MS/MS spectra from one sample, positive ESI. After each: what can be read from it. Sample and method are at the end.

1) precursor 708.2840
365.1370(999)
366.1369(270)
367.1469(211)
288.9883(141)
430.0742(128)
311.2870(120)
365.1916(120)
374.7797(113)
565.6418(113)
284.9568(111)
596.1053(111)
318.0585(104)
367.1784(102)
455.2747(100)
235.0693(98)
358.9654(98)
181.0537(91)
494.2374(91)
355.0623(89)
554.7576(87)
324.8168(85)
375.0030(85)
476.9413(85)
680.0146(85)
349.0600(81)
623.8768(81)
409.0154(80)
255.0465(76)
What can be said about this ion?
Tentative formulas, best first: C27H51NO18P+ (83% of fragment height). tR 67 s.

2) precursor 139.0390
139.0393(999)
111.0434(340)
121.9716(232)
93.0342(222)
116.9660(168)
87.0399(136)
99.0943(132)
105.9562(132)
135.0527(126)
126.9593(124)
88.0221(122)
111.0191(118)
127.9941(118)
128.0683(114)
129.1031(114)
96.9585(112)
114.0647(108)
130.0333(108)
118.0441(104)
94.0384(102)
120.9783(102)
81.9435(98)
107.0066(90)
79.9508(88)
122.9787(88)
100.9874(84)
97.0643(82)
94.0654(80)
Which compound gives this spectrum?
Mass differences fit CO to 111.0434, CH2O2 to 93.0342. tR 72 s.

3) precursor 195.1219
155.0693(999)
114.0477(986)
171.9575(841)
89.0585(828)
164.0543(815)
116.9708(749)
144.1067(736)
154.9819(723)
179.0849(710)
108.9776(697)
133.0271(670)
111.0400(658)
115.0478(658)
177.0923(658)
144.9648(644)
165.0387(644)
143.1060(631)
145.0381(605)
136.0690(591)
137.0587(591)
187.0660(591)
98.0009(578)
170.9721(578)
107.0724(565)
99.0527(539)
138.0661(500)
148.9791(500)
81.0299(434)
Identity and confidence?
Ion formula probably C8H19O5+. Another ion of the same compound would help confirm this. Much of the strong signal is not assigned to this ion. tR 76 s.

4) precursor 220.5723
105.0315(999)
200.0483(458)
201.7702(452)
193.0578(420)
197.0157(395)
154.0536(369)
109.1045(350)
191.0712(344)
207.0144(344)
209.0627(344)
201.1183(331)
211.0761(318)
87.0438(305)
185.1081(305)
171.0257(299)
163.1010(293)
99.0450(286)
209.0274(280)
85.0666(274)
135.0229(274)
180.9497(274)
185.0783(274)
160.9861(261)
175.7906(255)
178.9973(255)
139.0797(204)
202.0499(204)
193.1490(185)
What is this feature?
No confident match or formula. tR 92 s.

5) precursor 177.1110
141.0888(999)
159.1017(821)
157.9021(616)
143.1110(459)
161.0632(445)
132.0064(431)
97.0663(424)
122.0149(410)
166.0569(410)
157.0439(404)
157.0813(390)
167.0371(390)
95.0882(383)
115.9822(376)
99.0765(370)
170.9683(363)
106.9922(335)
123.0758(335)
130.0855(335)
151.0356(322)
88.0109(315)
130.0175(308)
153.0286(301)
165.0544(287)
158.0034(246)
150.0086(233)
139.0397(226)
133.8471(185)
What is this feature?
Ion formula probably C8H17O4+. A better scan would help confirm this. Much of the strong signal is not assigned to this ion. tR 94 s.

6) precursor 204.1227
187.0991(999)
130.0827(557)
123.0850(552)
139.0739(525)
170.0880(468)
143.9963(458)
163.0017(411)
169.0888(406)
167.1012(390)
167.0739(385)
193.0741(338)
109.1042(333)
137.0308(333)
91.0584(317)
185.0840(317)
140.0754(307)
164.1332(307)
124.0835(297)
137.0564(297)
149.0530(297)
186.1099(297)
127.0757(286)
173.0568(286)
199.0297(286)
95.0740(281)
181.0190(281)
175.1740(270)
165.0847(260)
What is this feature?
Ion formula probably C9H18NO4+. Much of the strong signal is not assigned to this ion. tR 134 s.

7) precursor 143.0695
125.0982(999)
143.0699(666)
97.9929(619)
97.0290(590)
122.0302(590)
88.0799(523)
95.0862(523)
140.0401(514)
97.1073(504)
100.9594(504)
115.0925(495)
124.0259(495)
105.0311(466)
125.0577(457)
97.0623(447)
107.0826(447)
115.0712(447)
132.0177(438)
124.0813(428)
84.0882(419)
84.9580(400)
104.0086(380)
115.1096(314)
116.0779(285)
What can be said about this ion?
Ion formula probably C7H11O3+. A better scan would help confirm this. Much of the strong signal is not assigned to this ion. tR 139 s.

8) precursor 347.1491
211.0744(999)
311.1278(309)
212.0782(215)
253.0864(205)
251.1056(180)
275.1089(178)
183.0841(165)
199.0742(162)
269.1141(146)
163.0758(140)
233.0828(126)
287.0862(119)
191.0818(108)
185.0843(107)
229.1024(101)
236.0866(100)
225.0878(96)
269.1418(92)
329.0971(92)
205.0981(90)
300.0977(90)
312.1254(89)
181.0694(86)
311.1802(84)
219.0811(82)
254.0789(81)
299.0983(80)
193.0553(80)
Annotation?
Ion formula probably C19H23O6+. tR 154 s.
Possible structures for C19H22O6 [M+H]+ (probability): Oc1ccc2cc1-c1cc(ccc1O)CC(O)C(O)CC(O)C(O)C2, p=0.08 | Oc1ccc2cc1-c1cc(ccc1O)CC(O)C(O)C(O)CC(O)C2, p=0.04 | something else, p=0.88
Peaks: 163.0758 C10H11O2+ (C9H12O4 lost) | 181.0694 C6H13O6+ (C13H10 lost) | 199.0742 C13H11O2+ (C6H12O4 lost) | 211.0744 C14H11O2+ (C5H12O4 lost) | 219.0811 C16H11O+ (C3H12O5 lost) | 229.1024 C18H13+ (CH10O6 lost) | 233.0828 C13H13O4+ (C6H10O2 lost) | 251.1056 C17H15O2+ (C2H8O4 lost) | 253.0864 C16H13O3+ (C3H10O3 lost) | 275.1089 C19H15O2+ (H8O4 lost) | 311.1278 C19H19O4+ (2 H2O lost)

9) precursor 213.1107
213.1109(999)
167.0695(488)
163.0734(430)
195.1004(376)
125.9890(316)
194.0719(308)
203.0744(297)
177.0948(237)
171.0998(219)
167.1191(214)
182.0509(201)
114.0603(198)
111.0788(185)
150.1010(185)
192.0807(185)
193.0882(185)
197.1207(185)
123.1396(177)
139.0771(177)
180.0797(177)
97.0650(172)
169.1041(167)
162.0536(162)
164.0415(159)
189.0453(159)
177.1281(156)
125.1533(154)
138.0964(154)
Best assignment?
Ion formula probably C11H17O4+. A better scan would help confirm this. Much of the strong signal is not assigned to this ion. tR 162 s.

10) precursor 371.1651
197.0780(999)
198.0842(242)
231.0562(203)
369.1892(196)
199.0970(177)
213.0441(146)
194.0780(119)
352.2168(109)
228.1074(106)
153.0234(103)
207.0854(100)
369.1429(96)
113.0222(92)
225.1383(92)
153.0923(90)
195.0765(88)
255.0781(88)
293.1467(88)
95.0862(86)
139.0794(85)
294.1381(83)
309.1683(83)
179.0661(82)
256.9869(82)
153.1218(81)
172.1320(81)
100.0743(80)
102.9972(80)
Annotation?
Ion formula probably C16H28NaO8+. Another ion of the same compound would help confirm this. tR 165 s.
Peaks: 95.0862 C7H11+ | 153.0923 C9H13O2+ | 197.0780 C8H14NaO4+ (C8H14O4 lost) | 199.0970 C10H15O4+ (C6H13NaO4 lost) | 207.0854 C8H15O6+ (C8H13NaO2 lost) | 309.1683 C15H26NaO5+ (CH2O3 lost)

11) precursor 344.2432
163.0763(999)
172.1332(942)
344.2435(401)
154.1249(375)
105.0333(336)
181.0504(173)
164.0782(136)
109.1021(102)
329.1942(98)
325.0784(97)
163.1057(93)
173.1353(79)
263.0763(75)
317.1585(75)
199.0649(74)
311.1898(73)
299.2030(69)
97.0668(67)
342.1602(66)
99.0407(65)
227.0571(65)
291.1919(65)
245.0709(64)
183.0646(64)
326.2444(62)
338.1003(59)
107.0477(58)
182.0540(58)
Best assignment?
Fragments with one fitting formula: 109.1021 C8H13+. tR 196 s.

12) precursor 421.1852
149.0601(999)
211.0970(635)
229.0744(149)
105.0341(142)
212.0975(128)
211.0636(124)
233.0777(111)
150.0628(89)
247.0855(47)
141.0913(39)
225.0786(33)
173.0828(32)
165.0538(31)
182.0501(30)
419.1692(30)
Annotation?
Tentatively 2-(2-Hydroxyethoxy)ethyl benzoate, O=C(OCCOCCO)c1ccccc1 (C11H14O4, [2M+H]+). Class: Benzene and substituted derivatives. Another ion of the same compound would help confirm this. tR 202 s.
Peaks: 105.0341 C7H5O+ | 149.0601 C9H9O2+ | 211.0970 C11H15O4+

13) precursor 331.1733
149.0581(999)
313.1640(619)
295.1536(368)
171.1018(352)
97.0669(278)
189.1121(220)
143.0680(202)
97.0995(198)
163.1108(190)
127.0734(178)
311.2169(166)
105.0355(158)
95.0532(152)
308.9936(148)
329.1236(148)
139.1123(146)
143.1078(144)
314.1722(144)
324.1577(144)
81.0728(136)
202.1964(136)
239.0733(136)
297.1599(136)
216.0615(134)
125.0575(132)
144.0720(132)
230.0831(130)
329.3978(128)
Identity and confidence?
Mass differences fit H2O to 313.1640, 2 H2O to 295.1536. Fragments with one fitting formula: 143.1078 C8H15O2+. Tentative formulas, best first: C14H28NaO7+ (62% of fragment height). tR 223 s.

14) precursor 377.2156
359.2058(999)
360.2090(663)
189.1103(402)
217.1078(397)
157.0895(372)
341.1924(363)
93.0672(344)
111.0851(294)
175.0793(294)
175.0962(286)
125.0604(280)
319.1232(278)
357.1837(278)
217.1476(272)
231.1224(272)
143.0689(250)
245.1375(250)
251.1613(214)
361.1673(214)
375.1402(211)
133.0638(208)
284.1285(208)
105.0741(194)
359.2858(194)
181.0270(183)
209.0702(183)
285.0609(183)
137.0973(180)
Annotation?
Mass differences fit H2O to 359.2058, 2 H2O to 341.1924. Fragments with one fitting formula: 137.0973 C9H13O+. tR 226 s.

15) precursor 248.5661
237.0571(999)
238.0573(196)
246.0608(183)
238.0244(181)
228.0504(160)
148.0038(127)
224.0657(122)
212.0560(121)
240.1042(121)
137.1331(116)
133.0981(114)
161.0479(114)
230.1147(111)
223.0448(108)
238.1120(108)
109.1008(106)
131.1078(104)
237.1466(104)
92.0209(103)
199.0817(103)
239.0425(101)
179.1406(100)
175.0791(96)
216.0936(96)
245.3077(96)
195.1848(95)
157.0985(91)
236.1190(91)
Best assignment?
Unassigned. tR 234 s.

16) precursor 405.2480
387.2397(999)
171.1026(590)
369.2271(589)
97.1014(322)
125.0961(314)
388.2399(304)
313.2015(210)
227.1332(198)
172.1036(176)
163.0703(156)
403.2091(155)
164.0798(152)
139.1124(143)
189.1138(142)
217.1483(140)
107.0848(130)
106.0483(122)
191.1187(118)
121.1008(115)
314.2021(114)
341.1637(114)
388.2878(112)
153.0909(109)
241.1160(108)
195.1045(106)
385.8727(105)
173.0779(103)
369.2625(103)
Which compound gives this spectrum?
Mass differences fit H2O to 387.2397, 2 H2O to 369.2271. Fragments with one fitting formula: 97.1014 C7H13+. Tentative formulas, best first: C21H33N4O4+ (78% of fragment height); C19H34N4NaO4+ (78% of fragment height). tR 274 s.

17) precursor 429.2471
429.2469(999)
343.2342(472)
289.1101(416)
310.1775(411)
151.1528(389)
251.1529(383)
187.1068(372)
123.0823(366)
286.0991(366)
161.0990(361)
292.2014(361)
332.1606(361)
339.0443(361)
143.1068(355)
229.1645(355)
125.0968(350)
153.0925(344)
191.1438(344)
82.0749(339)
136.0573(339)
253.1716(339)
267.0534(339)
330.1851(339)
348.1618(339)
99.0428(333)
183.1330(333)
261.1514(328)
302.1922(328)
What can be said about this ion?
Ion formula probably C22H37O8+. Another ion of the same compound would help confirm this. Much of the strong signal is not assigned to this ion. tR 285 s.

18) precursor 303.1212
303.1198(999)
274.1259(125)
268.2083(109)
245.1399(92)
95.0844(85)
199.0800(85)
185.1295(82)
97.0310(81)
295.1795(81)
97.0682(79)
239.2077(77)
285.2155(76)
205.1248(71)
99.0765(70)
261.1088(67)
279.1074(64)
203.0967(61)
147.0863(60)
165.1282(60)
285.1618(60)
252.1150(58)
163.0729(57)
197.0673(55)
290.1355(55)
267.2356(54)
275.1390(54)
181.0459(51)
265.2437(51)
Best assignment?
Ion formula probably C15H20NaO5+. Another ion of the same compound would help confirm this. tR 309 s.

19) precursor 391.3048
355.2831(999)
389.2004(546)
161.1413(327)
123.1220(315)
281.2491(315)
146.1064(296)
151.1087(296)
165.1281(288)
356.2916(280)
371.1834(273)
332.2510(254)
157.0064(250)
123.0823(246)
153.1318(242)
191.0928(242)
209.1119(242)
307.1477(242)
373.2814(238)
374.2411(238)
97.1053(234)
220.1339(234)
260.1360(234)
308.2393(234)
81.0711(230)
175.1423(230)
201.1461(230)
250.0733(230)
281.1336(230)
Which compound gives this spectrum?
Mass differences fit 2 H2O to 355.2831. Fragments with one fitting formula: 161.1413 C6H17N4O+, 81.0711 C6H9+. tR 317 s.

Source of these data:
Sample origin: Homo sapiens
MS platform: maXis (Bruker Daltonics maXis series)
Preparation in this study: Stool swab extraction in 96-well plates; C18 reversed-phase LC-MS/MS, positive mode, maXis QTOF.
Run details: material: human stool
Project: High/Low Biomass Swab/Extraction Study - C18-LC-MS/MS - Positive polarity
Tags: HighBiomass, LowBiomass
Accession: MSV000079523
